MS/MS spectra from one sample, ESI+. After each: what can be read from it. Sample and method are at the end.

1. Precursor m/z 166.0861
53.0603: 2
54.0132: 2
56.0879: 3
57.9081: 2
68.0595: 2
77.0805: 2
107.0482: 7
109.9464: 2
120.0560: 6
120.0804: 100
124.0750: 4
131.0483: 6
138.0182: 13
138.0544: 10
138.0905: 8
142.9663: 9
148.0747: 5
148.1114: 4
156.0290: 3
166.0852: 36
[M+H]+ of C9H11NO2, probably Phenylalanine, NC(Cc1ccccc1)C(=O)O. Retention time: 77 s.
Peak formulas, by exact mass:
  107.0482 C7H7O+
  120.0804 C8H10N+ phenylalanine immonium
  124.0750 C7H10NO+
  131.0483 C9H7O+
  138.0544 C7H8NO2+
  138.0905 C8H12NO+
  148.0747 C9H10NO+
  166.0852 precursor
Chance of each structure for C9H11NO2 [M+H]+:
  0.77 Phenylalanine, NC(Cc1ccccc1)C(=O)O
  0.23 other

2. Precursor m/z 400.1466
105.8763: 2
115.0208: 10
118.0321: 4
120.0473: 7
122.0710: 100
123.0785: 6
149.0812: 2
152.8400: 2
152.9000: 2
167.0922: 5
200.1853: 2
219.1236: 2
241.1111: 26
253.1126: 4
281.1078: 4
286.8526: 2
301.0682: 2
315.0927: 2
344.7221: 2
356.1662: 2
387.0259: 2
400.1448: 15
By mass alone: 167.0922 C7H11N4O+, 122.0710 C6H8N3+. No formula scored well. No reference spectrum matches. Retention time: 118 s.

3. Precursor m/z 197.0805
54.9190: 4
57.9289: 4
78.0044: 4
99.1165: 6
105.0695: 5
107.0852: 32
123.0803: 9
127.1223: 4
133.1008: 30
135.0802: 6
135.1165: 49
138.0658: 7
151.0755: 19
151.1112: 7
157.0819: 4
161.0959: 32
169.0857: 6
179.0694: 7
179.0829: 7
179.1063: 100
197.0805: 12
Ion formula C10H13O4+; adduct and structure open. Possibly formed in the source. Retention time: 148 s.

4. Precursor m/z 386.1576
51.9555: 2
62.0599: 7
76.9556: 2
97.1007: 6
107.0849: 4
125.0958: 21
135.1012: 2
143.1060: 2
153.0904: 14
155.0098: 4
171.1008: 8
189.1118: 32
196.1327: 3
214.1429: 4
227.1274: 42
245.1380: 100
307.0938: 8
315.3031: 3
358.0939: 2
Best ion formula, uncertain: C14H29NO9P+. Retention time: 335 s.
Peak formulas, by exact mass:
  62.0599 C2H8NO+
  97.1007 C7H13+
  125.0958 C8H13O+
  153.0904 C9H13O2+
  171.1008 C9H15O3+
  189.1118 C9H17O4+
  227.1274 C12H19O4+
  245.1380 C12H21O5+
  307.0938 C12H20O7P+

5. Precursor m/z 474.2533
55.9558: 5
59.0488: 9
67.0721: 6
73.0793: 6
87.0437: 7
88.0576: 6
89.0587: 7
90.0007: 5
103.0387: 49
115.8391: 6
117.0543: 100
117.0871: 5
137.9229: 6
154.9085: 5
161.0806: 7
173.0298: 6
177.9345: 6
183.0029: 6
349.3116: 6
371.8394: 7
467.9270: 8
By mass alone: 161.0806 C7H13O4+, 117.0543 C5H9O3+, 103.0387 C4H7O3+, 87.0437 C4H7O2+, 59.0488 C3H7O+. Candidate ion formulas, none certain: C19H40NO12+ (41% of fragment height). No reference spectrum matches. Retention time: 430 s.

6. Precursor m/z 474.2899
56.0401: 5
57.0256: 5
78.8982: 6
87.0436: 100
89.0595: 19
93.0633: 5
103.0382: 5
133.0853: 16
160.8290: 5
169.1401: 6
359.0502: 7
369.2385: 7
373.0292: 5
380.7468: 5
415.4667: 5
Best ion formula, uncertain: C20H44NO11+. This spectrum alone may not be enough to confirm it. Retention time: 442 s.
Peak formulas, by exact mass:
  87.0436 C4H7O2+
  89.0595 C4H9O2+
  103.0382 C4H7O3+
  133.0853 C6H13O3+

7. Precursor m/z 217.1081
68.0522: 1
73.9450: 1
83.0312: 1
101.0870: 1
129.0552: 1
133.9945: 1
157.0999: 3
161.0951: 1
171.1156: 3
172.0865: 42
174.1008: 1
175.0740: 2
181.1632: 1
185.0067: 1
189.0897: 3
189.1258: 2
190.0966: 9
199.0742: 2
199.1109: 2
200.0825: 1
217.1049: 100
Precursor loses HCN to 190.0966, CH3NO to 172.0865. Candidate ion formulas, none certain: C11H13N4O+ (44% of fragment height). If right, neutral C11H12N4O, [M+H]+. Assuming C11H13N4O+: fragment formulas: 190.0966 C10H12N3O+, 172.0865 C10H10N3+. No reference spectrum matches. Retention time: 491 s.

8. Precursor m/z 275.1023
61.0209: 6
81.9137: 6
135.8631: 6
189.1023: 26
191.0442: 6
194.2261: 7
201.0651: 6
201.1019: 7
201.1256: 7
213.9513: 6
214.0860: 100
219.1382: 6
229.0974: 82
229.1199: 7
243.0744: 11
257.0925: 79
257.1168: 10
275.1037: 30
C14H15N2O4+; most likely C14H14N2O4 as [M+H]+. No structure assigned. Retention time: 521 s.
Peak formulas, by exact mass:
  189.1023 C11H13N2O+
  191.0442 C9H7N2O3+
  201.0651 C11H9N2O2+
  201.1019 C12H13N2O+
  214.0860 C13H12NO2+
  229.0974 C13H13N2O2+
  275.1037 precursor

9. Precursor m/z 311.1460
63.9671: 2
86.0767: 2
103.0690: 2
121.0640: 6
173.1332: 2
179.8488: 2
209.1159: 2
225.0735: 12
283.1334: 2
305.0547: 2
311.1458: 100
Best ion formula, uncertain: C14H24NaO6+. Retention time: 594 s.
Peak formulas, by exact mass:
  121.0640 C8H9O+
  209.1159 C12H17O3+
  225.0735 C9H14NaO5+
  311.1458 precursor
Chance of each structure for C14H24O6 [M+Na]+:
  0.11 bis[2-(hydroxymethyl)butyl] (E)-but-2-enedioate, CCC(CO)COC(=O)C=CC(=O)OCC(CC)CO
  0.03 dipropan-2-yl 3,3-dimethoxycyclobutane-1,1-dicarboxylate, COC1(OC)CC(C(=O)OC(C)C)(C(=O)OC(C)C)C1
  0.86 other

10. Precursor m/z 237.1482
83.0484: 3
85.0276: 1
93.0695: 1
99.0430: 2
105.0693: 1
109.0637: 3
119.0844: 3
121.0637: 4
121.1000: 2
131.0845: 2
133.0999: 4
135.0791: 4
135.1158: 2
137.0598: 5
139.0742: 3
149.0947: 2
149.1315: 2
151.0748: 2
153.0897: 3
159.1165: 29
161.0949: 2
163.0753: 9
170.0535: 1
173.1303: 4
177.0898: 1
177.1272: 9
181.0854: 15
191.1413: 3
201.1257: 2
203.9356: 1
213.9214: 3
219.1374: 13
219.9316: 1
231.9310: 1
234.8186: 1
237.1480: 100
C14H21O3+; most likely C14H20O3 as [M+H]+. No structure assigned. Retention time: 604 s.
Peak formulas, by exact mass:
  83.0484 C5H7O+
  85.0276 C4H5O2+
  93.0695 C7H9+
  99.0430 C5H7O2+
  105.0693 C8H9+
  109.0637 C7H9O+
  119.0844 C9H11+
  121.0637 C8H9O+
  121.1000 C9H13+
  131.0845 C10H11+
  133.0999 C10H13+
  135.1158 C10H15+
  137.0598 C8H9O2+
  139.0742 C8H11O2+
  149.0947 C10H13O+
  149.1315 C11H17+
  151.0748 C9H11O2+
  153.0897 C9H13O2+
  159.1165 C12H15+
  161.0949 C11H13O+
  163.0753 C10H11O2+
  177.0898 C11H13O2+
  177.1272 C12H17O+
  181.0854 C10H13O3+
  219.1374 C14H19O2+
  237.1480 precursor

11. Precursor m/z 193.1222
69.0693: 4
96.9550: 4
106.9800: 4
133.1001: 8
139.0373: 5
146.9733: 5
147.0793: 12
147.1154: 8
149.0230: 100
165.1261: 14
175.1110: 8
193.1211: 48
Ion formula C12H17O2+; adduct and structure open. Retention time: 651 s.

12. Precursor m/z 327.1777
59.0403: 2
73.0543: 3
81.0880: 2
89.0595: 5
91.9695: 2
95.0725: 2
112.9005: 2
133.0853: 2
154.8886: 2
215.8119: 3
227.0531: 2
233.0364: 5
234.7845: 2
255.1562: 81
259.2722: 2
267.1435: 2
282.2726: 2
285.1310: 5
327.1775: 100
Best ion formula, uncertain: C15H28NaO6+. Retention time: 705 s.
Peak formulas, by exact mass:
  89.0595 C4H9O2+
  255.1562 C12H24NaO4+
  285.1310 C12H22NaO6+
  327.1775 precursor

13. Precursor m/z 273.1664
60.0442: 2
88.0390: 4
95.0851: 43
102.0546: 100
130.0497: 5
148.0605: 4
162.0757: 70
By mass alone: 95.0851 C7H11+. No formula scored well. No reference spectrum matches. Retention time: 720 s.

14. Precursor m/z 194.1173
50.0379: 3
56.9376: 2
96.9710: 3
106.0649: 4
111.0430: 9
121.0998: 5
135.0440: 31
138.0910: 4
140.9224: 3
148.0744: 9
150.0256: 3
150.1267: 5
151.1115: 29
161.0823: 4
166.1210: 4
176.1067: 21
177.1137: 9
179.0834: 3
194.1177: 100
C11H16NO2+; most likely C11H15NO2 as [M+H]+. No structure assigned. Retention time: 800 s.
Peak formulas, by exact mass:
  106.0649 C7H8N+
  111.0430 C6H7O2+
  135.0440 C8H7O2+
  138.0910 C8H12NO+
  148.0744 C9H10NO+
  150.1267 C10H16N+
  151.1115 C10H15O+
  161.0823 C10H11NO+•
  176.1067 C11H14NO+
  194.1177 precursor

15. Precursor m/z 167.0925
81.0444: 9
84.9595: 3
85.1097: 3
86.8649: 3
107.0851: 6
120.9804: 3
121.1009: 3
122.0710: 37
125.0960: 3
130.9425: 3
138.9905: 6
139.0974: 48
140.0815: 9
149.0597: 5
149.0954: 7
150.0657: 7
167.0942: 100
Precursor loses NH3 to 150.0657, HCN to 140.0815, CO to 139.0974, CH3NO to 122.0710. Candidate ion formulas, none certain: C7H11N4O+ (50% of fragment height). Assuming C7H11N4O+: fragment formulas: 150.0657 C7H8N3O+, 140.0815 C6H10N3O+, 139.0974 C6H11N4+, 122.0710 C6H8N3+, 81.0444 C4H5N2+. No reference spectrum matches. Retention time: 910 s.

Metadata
Source given for the study: environmental samples
Mass spectrometer: Q Exactive
Preparation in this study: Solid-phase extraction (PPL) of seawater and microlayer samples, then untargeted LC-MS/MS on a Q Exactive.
Run details: extract: solid-phase extraction (PPL); setting: seaspray mesocosm; material: sea surface microlayer
Dataset: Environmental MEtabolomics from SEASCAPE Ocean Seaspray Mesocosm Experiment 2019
